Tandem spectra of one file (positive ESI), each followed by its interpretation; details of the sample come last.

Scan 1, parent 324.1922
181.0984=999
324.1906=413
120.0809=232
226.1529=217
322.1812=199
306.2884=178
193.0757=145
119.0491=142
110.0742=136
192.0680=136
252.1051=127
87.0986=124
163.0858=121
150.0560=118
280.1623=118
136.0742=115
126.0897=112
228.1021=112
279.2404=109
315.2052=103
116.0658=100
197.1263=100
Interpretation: By mass alone: 120.0809 C8H10N+. Formula candidates: C16H26N3O4+ 0.11. RT 2.6 min.

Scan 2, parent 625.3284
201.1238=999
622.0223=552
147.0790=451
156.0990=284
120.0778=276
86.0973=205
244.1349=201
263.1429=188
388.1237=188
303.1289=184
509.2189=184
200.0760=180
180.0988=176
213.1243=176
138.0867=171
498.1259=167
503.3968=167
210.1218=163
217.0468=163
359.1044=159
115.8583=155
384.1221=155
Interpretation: By mass alone: 86.0973 C5H12N+. RT 3.3 min.

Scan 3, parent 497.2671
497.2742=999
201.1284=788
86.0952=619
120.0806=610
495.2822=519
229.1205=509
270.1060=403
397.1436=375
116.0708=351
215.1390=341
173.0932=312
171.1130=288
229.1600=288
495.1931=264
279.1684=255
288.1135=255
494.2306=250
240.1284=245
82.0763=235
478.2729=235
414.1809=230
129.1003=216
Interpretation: By mass alone: 120.0806 C8H10N+, 116.0708 C5H10NO2+. RT 3.3 min.

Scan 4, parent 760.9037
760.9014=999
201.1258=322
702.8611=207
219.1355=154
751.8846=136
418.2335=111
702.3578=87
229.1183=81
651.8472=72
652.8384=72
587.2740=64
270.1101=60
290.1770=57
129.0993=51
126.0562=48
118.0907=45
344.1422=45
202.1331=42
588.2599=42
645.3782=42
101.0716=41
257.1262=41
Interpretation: By mass alone: 126.0562 C6H8NO2+, 101.0716 C4H9N2O+. RT 3.6 min.

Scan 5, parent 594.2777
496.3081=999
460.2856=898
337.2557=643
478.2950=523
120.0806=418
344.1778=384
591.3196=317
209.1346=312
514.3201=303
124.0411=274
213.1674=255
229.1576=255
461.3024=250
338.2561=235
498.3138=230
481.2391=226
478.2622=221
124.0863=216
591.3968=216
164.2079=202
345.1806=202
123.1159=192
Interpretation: Losses from the precursor: SO3 to 514.3201. By mass alone: 120.0806 C8H10N+. RT 4.6 min.

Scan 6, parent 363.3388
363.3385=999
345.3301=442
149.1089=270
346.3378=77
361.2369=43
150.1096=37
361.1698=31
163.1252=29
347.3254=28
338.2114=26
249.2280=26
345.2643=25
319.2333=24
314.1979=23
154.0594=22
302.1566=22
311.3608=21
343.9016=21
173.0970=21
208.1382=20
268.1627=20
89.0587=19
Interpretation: Ion formula probably C23H43N2O+. A better scan would help confirm this. RT 8.3 min.

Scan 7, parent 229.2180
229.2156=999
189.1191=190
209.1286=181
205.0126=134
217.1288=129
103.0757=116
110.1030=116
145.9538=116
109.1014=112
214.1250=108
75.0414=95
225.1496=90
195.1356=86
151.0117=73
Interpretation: Ion formula probably C14H29O2+. A better scan would help confirm this. RT 9.3 min.

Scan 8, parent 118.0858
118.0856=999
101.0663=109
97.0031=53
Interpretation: Composition C5H12NO2+; not identified further. A better scan would help confirm this. RT 9.6 min.

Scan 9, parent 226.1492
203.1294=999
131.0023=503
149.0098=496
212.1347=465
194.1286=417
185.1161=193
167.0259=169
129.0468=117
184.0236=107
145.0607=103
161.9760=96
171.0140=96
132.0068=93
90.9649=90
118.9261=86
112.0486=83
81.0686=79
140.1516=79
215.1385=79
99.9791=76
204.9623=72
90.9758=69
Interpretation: Not annotated. RT 9.6 min.

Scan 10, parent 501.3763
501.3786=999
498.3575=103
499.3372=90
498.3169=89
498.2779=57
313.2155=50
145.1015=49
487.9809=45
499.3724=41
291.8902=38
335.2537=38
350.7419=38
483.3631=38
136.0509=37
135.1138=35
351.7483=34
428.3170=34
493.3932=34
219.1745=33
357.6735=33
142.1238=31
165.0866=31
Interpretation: By mass alone: 145.1015 C11H13+, 142.1238 C8H16NO+. RT 9.7 min.

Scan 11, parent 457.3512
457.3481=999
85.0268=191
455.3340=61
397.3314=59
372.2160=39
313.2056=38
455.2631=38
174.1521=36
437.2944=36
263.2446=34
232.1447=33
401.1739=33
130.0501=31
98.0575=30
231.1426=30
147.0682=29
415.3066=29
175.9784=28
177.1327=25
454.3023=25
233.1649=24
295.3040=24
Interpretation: Losses from the precursor: C2H4O2 to 397.3314. By mass alone: 130.0501 C5H8NO3+. RT 9.8 min.

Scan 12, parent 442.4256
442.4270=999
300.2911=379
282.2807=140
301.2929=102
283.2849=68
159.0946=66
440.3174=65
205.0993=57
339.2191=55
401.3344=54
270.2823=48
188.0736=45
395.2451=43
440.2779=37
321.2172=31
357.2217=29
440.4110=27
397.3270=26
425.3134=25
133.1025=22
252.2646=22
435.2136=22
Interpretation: Ion formula probably C27H56NO3+. RT 9.9 min.

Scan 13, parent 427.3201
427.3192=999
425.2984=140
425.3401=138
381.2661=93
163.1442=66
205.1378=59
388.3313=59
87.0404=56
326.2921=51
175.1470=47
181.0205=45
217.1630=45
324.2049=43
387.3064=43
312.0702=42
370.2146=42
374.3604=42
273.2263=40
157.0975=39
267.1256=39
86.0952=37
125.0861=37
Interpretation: By mass alone: 163.1442 C7H19N2O2+. RT 10.4 min.

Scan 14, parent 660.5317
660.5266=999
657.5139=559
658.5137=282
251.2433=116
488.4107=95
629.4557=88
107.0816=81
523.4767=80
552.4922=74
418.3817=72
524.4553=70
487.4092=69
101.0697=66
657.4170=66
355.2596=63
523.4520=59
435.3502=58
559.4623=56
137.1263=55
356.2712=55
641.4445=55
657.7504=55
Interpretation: By mass alone: 107.0816 C3H11N2O2+. RT 13.2 min.

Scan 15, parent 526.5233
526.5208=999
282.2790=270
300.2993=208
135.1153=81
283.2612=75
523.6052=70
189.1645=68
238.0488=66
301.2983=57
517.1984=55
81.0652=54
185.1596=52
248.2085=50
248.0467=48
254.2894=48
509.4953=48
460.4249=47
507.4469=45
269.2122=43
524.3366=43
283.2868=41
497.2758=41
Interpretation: Ion formula probably C33H68NO3+. A better scan would help confirm this. RT 14.1 min.

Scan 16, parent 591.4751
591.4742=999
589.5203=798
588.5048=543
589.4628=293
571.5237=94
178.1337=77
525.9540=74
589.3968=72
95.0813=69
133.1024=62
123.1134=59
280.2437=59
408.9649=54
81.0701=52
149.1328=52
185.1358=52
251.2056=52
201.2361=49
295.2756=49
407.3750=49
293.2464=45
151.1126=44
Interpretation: By mass alone: 151.1126 C10H15O+, 149.1328 C11H17+, 133.1024 C10H13+, 81.0701 C6H9+. RT 14.4 min.

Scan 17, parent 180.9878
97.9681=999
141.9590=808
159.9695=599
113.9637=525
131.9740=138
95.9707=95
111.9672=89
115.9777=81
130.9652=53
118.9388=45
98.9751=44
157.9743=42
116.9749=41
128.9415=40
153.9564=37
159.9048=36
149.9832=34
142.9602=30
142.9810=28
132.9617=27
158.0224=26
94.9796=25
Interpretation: Reads as inorganic or metal-containing ion. RT 15.0 min.

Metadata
Organism: Mus musculus
Acquired on: maXis
Preparation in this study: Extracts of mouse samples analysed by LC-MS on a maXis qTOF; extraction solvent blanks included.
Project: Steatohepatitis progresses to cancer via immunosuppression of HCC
Tags: HCC, NAFLD, NASH
